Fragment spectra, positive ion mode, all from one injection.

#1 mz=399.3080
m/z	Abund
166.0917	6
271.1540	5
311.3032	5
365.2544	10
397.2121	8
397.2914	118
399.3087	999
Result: Composition C21H44NaO5+; not identified further. Another ion of the same compound would help confirm this. Eluted at 6.5 min.

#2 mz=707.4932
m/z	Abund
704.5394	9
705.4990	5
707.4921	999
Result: Tentative composition C35H72NaO12+. Another ion of the same compound would help confirm this. Eluted at 6.5 min.

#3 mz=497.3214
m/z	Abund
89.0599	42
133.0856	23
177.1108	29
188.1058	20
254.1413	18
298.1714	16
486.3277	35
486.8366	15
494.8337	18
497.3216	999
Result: Fragments with one fitting formula: 89.0599 C4H9O2+. Eluted at 6.5 min.

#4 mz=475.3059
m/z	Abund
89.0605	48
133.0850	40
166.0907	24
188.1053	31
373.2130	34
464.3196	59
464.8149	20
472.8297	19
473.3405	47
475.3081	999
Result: Fragments with one fitting formula: 89.0605 C4H9O2+. Eluted at 6.5 min.

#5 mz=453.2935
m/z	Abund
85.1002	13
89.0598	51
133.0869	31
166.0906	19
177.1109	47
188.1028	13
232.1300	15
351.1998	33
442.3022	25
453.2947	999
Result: Fragments with one fitting formula: 89.0598 C4H9O2+, 85.1002 C6H13+. Eluted at 6.5 min.

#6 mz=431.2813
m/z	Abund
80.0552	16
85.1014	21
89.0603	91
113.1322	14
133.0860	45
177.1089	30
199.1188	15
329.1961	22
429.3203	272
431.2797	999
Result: Fragments with one fitting formula: 133.0860 C6H13O3+, 113.1322 C8H17+, 89.0603 C4H9O2+, 85.1014 C6H13+. Eluted at 6.5 min.

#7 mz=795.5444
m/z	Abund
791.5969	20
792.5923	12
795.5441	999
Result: Composition C39H80NaO14+; not identified further. Another ion of the same compound would help confirm this. Eluted at 6.6 min.

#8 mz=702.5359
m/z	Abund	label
85.1002	71	C6H13+
89.0594	182	C4H9O2+
117.0914	31	C6H13O2+
133.0857	188	C6H13O3+
134.0875	29
177.1111	81	C8H17O4+
315.2950	31
685.5097	151	C35H73O12+ (loss of NH3)
686.5156	47
702.5361	999	C35H76NO12+ precursor
Result: [M+NH4]+ of C35H72O12; a weak lead is CCCCCCCCCCCCCOCCOCCOCCOCCOCCOCCOCCOCCOCCOCCOCCO or something close to it. Likely class: Organooxygen compounds. Confidence 0.51. Eluted at 6.6 min.
Structure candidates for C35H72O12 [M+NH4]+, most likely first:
- CCCCCCCCCCCCCOCCOCCOCCOCCOCCOCCOCCOCCOCCOCCOCCO 0.41
- CC(C)CCCCCCCCCCOCCOCCOCCOCCOCCOCCOCCOCCOCCOCCOCCO 0.07
- something else 0.52

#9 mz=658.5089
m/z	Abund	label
85.1018	42	C6H13+
87.0443	26	C4H7O2+
89.0593	161	C4H9O2+
133.0857	210	C6H13O3+
177.1125	89	C8H17O4+
271.2625	36	C17H35O2+
355.2795	118
641.4852	153	C33H69O11+ (loss of NH3)
642.4893	88
658.5107	999	C33H72NO11+ precursor
Result: [M+NH4]+ of C33H68O11; a weak lead is C13-Alcohol-10-ethoxylate, CCCCCCCCCCCCCOCCOCCOCCOCCOCCOCCOCCOCCOCCOCCO or something close to it. Likely class: Organooxygen compounds. Confidence 0.52. Eluted at 6.6 min.
Structure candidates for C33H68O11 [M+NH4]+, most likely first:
- C13-Alcohol-10-ethoxylate, CCCCCCCCCCCCCOCCOCCOCCOCCOCCOCCOCCOCCOCCOCCO 0.40
- CC(C)CCCCCCCCCCOCCOCCOCCOCCOCCOCCOCCOCCOCCOCCO 0.07
- something else 0.53

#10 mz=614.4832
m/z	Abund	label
85.1015	55	C6H13+
89.0593	144	C4H9O2+
117.0909	34	C6H13O2+
127.1470	30	C9H19+
133.0851	177	C6H13O3+
177.1100	68
183.2128	31
597.4581	305	C31H65O10+ (loss of NH3)
598.4628	87
614.4844	999	C31H68NO10+ precursor
Result: [M+NH4]+ of C31H64O10; a weak lead is CCCCCCCCCCCCCOCCOCCOCCOCCOCCOCCOCCOCCOCCO or something close to it. Likely class: Organooxygen compounds. Confidence 0.51. Eluted at 6.6 min.
Structure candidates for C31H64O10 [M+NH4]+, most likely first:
- CCCCCCCCCCCCCOCCOCCOCCOCCOCCOCCOCCOCCOCCO 0.37
- CC(C)CCCCCCCCCCOCCOCCOCCOCCOCCOCCOCCOCCOCCO 0.06
- CCCCCCCCCCC(C)COCCOCCOCCOCCOCCOCCOCCOCCOCCO 0.04
- something else 0.53

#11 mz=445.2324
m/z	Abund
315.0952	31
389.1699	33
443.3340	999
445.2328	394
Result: Tentative composition C20H39NaO7P+. Some main peaks are unassigned, so the spectrum may be mixed. Eluted at 6.6 min.

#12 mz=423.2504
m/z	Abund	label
134.9837	142	C3H4O4P+
152.9943	267	C3H6O5P+
162.9793	232	C4H4O5P+
180.9890	999	C4H6O6P+
198.9997	215	C4H8O7P+
237.0518	250	C8H14O6P+
293.1131	192	C12H22O6P+
311.1244	126	C12H24O7P+
367.1885	179	C16H32O7P+ (loss of C4H8)
423.2512	242	C20H40O7P+ precursor
Result: [M+H]+ of C20H39O7P, probably dibutyl 2-dibutoxyphosphorylbutanedioate, CCCCOC(=O)CC(C(=O)OCCCC)P(=O)(OCCCC)OCCCC. Confidence 0.76. Eluted at 6.6 min.
Structure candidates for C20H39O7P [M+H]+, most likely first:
- dibutyl 2-dibutoxyphosphorylbutanedioate, CCCCOC(=O)CC(C(=O)OCCCC)P(=O)(OCCCC)OCCCC 0.76
- something else 0.24

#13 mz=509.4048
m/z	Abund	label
85.1015	247	C6H13+
89.0598	550
133.0854	821
177.1123	534
183.2122	154
221.1369	251
271.2644	152
315.2897	131	C19H39O3+
327.2014	495	C14H31O8+
509.4039	999	C27H57O8+ precursor
Result: C27H57O8+; most likely C27H56O8 as [M+H]+. No structure assigned. Confidence 0.87. Eluted at 6.6 min.
Structure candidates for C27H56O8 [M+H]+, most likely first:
- CCCCCCCCCCCCCOCCOCCOCCOCCOCCOCCOCCO 0.27
- CC(C)CCCCCCCCCCOCCOCCOCCOCCOCCOCCOCCO 0.11
- something else 0.62

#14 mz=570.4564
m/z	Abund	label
89.0595	178	C4H9O2+
133.0858	276	C6H13O3+
177.1130	85
183.2102	82	C13H27+
271.2650	55
371.2238	69
553.4318	594	C29H61O9+ (loss of NH3)
554.4325	148
555.4324	54
570.4579	999	C29H64NO9+ precursor
Result: Tentative composition C29H64NO9+. Another ion of the same compound would help confirm this. Confidence 0.84. Eluted at 6.7 min.

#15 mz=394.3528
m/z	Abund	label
85.1042	70
89.0591	170
99.1146	48
107.0696	48	C4H11O3+
133.0867	108
177.1071	70
195.1228	568	C8H19O5+
337.1070	39
377.3275	999	C21H45O5+ (loss of NH3)
378.3275	130
Result: C21H48NO5+; most likely C21H44O5 as [M+NH4]+. No structure assigned. Likely class: Organooxygen compounds. This scan alone may not settle the call. Confidence 0.92. Eluted at 6.8 min.
Structure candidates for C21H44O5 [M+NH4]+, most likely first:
- 2-[2-[2-(2-tridecoxyethoxy)ethoxy]ethoxy]ethanol, CCCCCCCCCCCCCOCCOCCOCCOCCO 0.21
- 2-[2-[2-[2-(11-methyldodecoxy)ethoxy]ethoxy]ethoxy]ethanol, CC(C)CCCCCCCCCCOCCOCCOCCOCCO 0.09
- CCCCCCCCCC(C)CCOCCOCCOCCOCCO (in silico) 0.03
- something else 0.67

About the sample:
Source: Homo sapiens
Instrument: maXis
Material: feces
Study: Danone fermentation study
